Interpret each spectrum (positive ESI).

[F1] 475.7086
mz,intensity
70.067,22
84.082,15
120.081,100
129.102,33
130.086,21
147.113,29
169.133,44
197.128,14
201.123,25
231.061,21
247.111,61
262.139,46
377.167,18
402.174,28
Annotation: Small ions: 147.113 C6H15N2O2+. Elutes at 151 s.

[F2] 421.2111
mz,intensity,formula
86.097,63,C5H12N+
110.070,21,C5H8N3+
120.081,100,
129.102,29,
136.075,30,C8H10NO+
150.058,48,C5H12NO2S+
159.077,22,C6H11N2O3+
187.145,30,C9H19N2O2+
197.128,23,C10H17N2O2+
201.124,21,C9H17N2O3+
203.102,61,C8H15N2O4+
207.079,27,C7H15N2O3S+
215.139,26,C10H19N2O3+
244.164,37,C11H22N3O3+ (loss of C6H11NO3S)
Annotation: Ion C17H33N4O6S+, likely [M+H]+ of C17H32N4O6S; structure open. A better scan would help confirm this. (p = 0.92). Elutes at 139 s.

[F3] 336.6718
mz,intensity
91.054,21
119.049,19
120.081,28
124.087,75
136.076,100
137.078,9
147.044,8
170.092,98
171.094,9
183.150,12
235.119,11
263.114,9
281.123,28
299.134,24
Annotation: Small ions: 136.076 C8H10NO+, 91.054 C7H7+. Often a marker: 136.076 (tyrosine immonium), 91.054 (benzyl or tropylium); isomers are possible. Elutes at 128 s.

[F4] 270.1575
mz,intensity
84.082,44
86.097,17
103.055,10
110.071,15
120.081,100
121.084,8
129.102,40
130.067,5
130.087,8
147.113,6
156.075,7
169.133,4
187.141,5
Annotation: Small ions: 147.113 C6H15N2O2+, 110.071 C5H8N3+, 103.055 C8H7+, 86.097 C5H12N+. Often a marker: 110.071 (histidine immonium), 86.097 (leucine or isoleucine immonium); isomers are possible. Elutes at 124 s.

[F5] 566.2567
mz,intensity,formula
102.055,29,C4H8NO2+
110.071,27,C5H8N3+
136.076,40,C8H10NO+
155.082,14,C7H11N2O2+
195.088,13,C8H11N4O2+
201.087,100,C8H13N2O4+
252.109,15,C10H14N5O3+
337.198,25,C15H25N6O3+
365.192,17,
380.167,14,
422.213,25,
465.257,15,C22H35N5O6+•
493.251,26,C23H35N5O7+•
509.211,14,C22H31N5O9+•
Annotation: Best ion formula, uncertain: C24H36N7O9+. (p = 0.58). Elutes at 146 s.

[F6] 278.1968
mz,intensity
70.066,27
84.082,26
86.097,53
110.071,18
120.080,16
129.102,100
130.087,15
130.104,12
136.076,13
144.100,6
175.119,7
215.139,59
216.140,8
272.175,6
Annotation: Small ions: 130.087 C6H12NO2+, 110.071 C5H8N3+, 86.097 C5H12N+. Often a marker: 110.071 (histidine immonium), 86.097 (leucine or isoleucine immonium); isomers are possible. Elutes at 130 s.

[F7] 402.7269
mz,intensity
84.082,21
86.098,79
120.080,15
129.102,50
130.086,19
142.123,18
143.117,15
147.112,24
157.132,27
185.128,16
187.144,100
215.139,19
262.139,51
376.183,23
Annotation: Small ions: 147.112 C6H15N2O2+, 142.123 C8H16NO+. Elutes at 124 s.

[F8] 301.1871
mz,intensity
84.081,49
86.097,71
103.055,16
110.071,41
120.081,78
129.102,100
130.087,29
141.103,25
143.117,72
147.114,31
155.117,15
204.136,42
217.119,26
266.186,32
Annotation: Small ions: 141.103 C7H13N2O+, 130.087 C6H12NO2+, 84.081 C5H10N+. Often a marker: 84.081 (lysine or pipecolate immonium); isomers are possible. Elutes at 140 s.

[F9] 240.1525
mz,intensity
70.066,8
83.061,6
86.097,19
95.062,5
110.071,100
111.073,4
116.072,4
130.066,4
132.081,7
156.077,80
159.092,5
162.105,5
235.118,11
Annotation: Small ions: 110.071 C5H8N3+, 86.097 C5H12N+, 83.061 C4H7N2+. Often a marker: 110.071 (histidine immonium), 86.097 (leucine or isoleucine immonium); isomers are possible. Elutes at 116 s.

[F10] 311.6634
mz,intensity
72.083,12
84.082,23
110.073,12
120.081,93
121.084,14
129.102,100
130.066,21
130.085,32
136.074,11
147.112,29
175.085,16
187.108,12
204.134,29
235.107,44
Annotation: No confident match or formula. Elutes at 133 s.

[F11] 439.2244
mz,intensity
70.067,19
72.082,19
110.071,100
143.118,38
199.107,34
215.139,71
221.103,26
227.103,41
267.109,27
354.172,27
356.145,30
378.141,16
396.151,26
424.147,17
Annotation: Small ions: 143.118 C7H15N2O+. Elutes at 133 s.

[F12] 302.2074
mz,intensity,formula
70.067,14,
84.082,24,C5H10N+
86.097,100,C5H12N+
110.072,17,C5H8N3+ (loss of C9H20O4)
116.070,15,C5H10NO2+ (loss of C9H18N2O2)
120.081,14,
129.102,33,
130.086,21,C6H12NO2+ (loss of C8H16N2O2)
136.075,25,C8H10NO+ (loss of C6H18N2O3)
141.102,21,C7H13N2O+ (loss of C7H15NO3)
147.113,18,C6H15N2O2+ (loss of C8H13NO2)
155.118,15,C8H15N2O+ (loss of C6H13NO3)
157.134,46,C8H17N2O+ (loss of C6H11NO3)
186.124,23,C8H16N3O2+ (loss of C6H12O2)
Annotation: Ion C14H28N3O4+, likely [M+H]+ of C14H27N3O4; structure open. A better scan would help confirm this. (p = 0.86). Elutes at 136 s.
Ranked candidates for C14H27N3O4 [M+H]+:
Ala-Leu-Val, CC(C)CC(NC(=O)C(C)N)C(=O)NC(C(=O)O)C(C)C (0.10)
Ala-Ile-Val, CCC(C)C(NC(=O)C(C)N)C(=O)NC(C(=O)O)C(C)C (0.09)
something else (0.81)

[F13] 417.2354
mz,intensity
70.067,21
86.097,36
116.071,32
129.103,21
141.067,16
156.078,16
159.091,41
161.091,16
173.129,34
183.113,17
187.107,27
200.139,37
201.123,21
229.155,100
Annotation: Small ions: 161.091 C6H13N2O3+, 159.091 C10H11N2+, 116.071 C5H10NO2+, 86.097 C5H12N+. Often a marker: 159.091 (tryptophan immonium), 86.097 (leucine or isoleucine immonium); isomers are possible. Elutes at 120 s.

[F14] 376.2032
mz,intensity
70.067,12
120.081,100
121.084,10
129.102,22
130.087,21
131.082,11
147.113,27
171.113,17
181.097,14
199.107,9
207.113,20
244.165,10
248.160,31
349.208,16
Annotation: Small ions: 147.113 C6H15N2O2+, 131.082 C5H11N2O2+, 130.087 C6H12NO2+. Elutes at 135 s.

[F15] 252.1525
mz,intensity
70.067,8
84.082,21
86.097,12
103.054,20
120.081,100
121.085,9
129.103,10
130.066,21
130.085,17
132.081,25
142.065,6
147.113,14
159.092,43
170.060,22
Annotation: Small ions: 132.081 C9H10N+, 103.054 C8H7+, 86.097 C5H12N+. Candidate ion formulas, none certain: C13H22N3S+ (48% of fragment height). Elutes at 134 s.

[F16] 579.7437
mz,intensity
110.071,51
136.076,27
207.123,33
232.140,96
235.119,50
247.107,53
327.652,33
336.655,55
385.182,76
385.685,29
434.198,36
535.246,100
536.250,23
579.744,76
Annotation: Small ions: 136.076 C8H10NO+. Often a marker: 136.076 (tyrosine immonium); isomers are possible. Elutes at 112 s.

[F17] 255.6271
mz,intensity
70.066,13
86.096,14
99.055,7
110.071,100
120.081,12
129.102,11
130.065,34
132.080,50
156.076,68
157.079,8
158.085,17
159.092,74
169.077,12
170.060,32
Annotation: Unassigned. Elutes at 110 s.

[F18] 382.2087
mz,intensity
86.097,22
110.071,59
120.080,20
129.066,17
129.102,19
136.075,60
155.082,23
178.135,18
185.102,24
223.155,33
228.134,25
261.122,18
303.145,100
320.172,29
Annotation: Small ions: 136.075 C8H10NO+, 129.066 C5H9N2O2+, 86.097 C5H12N+. Often a marker: 136.075 (tyrosine immonium), 86.097 (leucine or isoleucine immonium); isomers are possible. Elutes at 111 s.

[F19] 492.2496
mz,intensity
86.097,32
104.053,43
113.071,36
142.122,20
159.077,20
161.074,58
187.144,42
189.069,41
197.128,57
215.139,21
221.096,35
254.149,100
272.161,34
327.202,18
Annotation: Small ions: 142.122 C8H16NO+, 113.071 C5H9N2O+. Elutes at 140 s.

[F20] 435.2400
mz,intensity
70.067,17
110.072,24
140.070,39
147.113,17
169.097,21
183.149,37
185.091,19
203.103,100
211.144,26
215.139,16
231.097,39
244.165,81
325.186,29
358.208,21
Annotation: Likely magnesium adduct ion: MgC15H38N3O8Na+. (p = 0.59). Elutes at 132 s.

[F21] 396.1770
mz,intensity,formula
101.071,13,C4H9N2O+
102.056,22,C4H8NO2+
110.071,17,C5H8N3+
120.081,43,
136.076,27,C8H10NO+
140.071,46,C7H10NO2+
158.081,15,C7H12NO3+
166.085,34,C9H12NO2+
168.065,19,C8H10NO3+
185.092,23,C8H13N2O3+
203.102,100,C8H15N2O4+ (loss of C10H11NO3)
231.109,20,
251.103,16,C12H15N2O4+ (loss of C6H11NO3)
277.118,24,C14H17N2O4+ (loss of C4H9NO3)
Annotation: Ion C18H26N3O7+, likely [M+H]+ of C18H25N3O7; structure open. (p = 0.78). Elutes at 111 s.
Ranked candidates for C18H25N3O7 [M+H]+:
Thr-Glu-Phe, CC(O)C(N)C(=O)NC(CCC(=O)O)C(=O)NC(Cc1ccccc1)C(=O)O (0.30)
something else (0.70)

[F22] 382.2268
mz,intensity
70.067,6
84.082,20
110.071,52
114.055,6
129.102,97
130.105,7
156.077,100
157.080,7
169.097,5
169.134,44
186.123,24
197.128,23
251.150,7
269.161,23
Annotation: Small ions: 169.134 C9H17N2O+, 169.097 C8H13N2O2+, 156.077 C6H10N3O2+, 114.055 C5H8NO2+. Elutes at 143 s.

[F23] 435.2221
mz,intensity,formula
110.072,100,C5H8N3+
120.081,46,
159.092,48,C10H11N2+
169.134,37,C9H17N2O+
171.112,16,C8H15N2O2+
197.129,12,C10H17N2O2+
199.107,12,C9H15N2O3+
209.138,27,C9H21O5+
221.103,12,C10H13N4O2+
237.135,13,C11H17N4O2+ (loss of C10H14O4)
267.109,19,C11H15N4O4+ (loss of C10H16O2)
284.162,17,
354.139,40,
425.215,20,
Annotation: Ion C21H31N4O6+, likely [M+H]+ of C21H30N4O6; structure open. Class: Polypeptides. A better scan would help confirm this. (p = 0.86). Elutes at 117 s.
Ranked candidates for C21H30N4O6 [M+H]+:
CC(NC(=O)C1CCCN1C(=O)C(NC(=O)C(N)Cc1ccccc1)C(C)O)C(=O)O (in silico) (0.17)
something else (0.83)

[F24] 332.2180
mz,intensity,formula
72.082,10,
74.061,7,C3H8NO+
86.097,9,
101.072,14,
110.072,10,C5H8N3+
120.081,16,
128.107,25,C7H14NO+
129.103,14,
136.075,7,C8H10NO+ (loss of C7H20N2O4)
173.128,100,C8H17N2O2+ (loss of C7H13NO3)
174.131,7,
187.107,8,C8H15N2O3+ (loss of C7H15NO2)
187.144,15,C9H19N2O2+ (loss of C6H11NO3)
201.124,5,C9H17N2O3+ (loss of C6H13NO2)
Annotation: Ion C15H30N3O5+, likely [M+H]+ of C15H29N3O5; structure open. (p = 0.99). Elutes at 144 s.
Ranked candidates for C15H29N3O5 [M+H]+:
Thr-Val-Ile, CCC(C)C(NC(=O)C(NC(=O)C(N)C(C)O)C(C)C)C(=O)O (0.19)
Thr-Val-Leu, CC(C)CC(NC(=O)C(NC(=O)C(N)C(C)O)C(C)C)C(=O)O (0.17)
something else (0.64)

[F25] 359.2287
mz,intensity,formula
84.082,37,C5H10N+
86.097,60,
110.072,42,C5H8N3+
129.102,75,
130.086,57,C6H12NO2+
138.090,41,C8H12NO+
141.103,40,C7H13N2O+
147.114,51,C6H15N2O2+
155.118,53,C8H15N2O+
182.129,66,C9H16N3O+ (loss of C7H15NO4)
183.112,100,C9H15N2O2+ (loss of C7H16N2O3)
200.139,56,C9H18N3O2+ (loss of C7H13NO3)
201.123,35,C9H17N2O3+ (loss of C7H14N2O2)
230.076,35,C8H12N3O5+ (loss of C8H19N)
Annotation: Ion C16H31N4O5+, likely [M+H]+ of C16H30N4O5; structure open. (p = 0.81). Elutes at 136 s.
Ranked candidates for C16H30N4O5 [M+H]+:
Gln-Val-Leu, CC(C)CC(NC(=O)C(NC(=O)C(N)CCC(N)=O)C(C)C)C(=O)O (0.27)
Gln-Val-Ile, CCC(C)C(NC(=O)C(NC(=O)C(N)CCC(N)=O)C(C)C)C(=O)O (0.08)
something else (0.65)

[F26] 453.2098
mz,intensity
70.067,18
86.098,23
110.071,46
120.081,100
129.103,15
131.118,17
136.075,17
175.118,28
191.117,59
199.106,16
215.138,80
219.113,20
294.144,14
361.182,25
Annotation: Small ions: 131.118 C6H15N2O+. Elutes at 142 s.

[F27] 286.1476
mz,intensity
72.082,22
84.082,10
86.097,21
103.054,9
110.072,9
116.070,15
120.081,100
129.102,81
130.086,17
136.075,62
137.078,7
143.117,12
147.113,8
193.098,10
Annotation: Small ions: 116.070 C5H10NO2+, 86.097 C5H12N+. Often a marker: 86.097 (leucine or isoleucine immonium); isomers are possible. Elutes at 129 s.

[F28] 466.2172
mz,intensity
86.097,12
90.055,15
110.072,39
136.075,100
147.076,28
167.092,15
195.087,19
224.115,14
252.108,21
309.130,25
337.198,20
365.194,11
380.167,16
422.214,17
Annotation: Small ions: 147.076 C5H11N2O3+, 90.055 C3H8NO2+, 86.097 C5H12N+. Elutes at 124 s.

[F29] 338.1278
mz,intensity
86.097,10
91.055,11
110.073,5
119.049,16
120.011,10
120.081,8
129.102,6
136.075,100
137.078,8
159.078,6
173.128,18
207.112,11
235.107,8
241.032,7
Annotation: No confident match or formula. Elutes at 118 s.

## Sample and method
Sample origin: Mus musculus
Mass spectrometer: impact
Preparation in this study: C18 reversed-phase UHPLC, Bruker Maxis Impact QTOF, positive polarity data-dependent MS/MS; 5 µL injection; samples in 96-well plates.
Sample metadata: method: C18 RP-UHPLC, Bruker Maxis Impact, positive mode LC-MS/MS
